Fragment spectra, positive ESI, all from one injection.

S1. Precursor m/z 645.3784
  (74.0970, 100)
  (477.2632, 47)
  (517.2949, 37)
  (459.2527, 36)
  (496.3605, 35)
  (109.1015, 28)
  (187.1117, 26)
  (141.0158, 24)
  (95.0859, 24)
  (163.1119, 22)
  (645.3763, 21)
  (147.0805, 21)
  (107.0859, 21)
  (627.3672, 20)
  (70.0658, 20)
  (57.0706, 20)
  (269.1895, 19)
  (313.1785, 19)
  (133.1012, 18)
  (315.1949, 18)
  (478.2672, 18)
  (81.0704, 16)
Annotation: Low-mass fragments fit 163.1119 C11H15O+, 109.1015 C8H13+, 107.0859 C8H11+, 95.0859 C7H11+, 81.0704 C6H9+. No formula scored well. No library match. It comes off at 10.0 min.

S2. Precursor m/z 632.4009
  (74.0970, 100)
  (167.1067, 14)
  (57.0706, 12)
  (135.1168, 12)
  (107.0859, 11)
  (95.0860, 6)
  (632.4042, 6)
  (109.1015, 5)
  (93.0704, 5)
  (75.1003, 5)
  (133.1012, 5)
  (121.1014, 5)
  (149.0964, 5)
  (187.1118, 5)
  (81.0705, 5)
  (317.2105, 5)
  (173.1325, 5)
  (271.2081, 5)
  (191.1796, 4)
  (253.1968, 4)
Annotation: Low-mass fragments fit 109.1015 C8H13+, 107.0859 C8H11+, 95.0860 C7H11+, 93.0704 C7H9+. No formula scored well. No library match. It comes off at 10.0 min.

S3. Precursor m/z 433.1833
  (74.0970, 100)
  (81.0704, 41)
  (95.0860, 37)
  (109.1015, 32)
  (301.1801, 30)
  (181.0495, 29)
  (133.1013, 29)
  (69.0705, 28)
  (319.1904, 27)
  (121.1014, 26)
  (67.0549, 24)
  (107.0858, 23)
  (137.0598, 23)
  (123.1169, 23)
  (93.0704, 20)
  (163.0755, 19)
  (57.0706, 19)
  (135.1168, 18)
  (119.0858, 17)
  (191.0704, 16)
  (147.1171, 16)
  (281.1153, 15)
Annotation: Low-mass fragments fit 137.0598 C8H9O2+, 119.0858 C9H11+, 109.1015 C8H13+, 107.0858 C8H11+, 95.0860 C7H11+, 93.0704 C7H9+, 81.0704 C6H9+, 74.0970 C4H12N+. No formula scored well. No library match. It comes off at 10.0 min.

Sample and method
Source given for the study: environmental samples
MS platform: Q Exactive HF
Preparation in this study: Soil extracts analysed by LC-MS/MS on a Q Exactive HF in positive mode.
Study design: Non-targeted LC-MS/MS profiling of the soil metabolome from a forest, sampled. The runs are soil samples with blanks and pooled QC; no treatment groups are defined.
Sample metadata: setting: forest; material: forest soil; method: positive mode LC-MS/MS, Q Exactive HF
Study: Tuebingen Forest Soil Meta-Metabolome
Tags: Soil, Meta-Metabolome
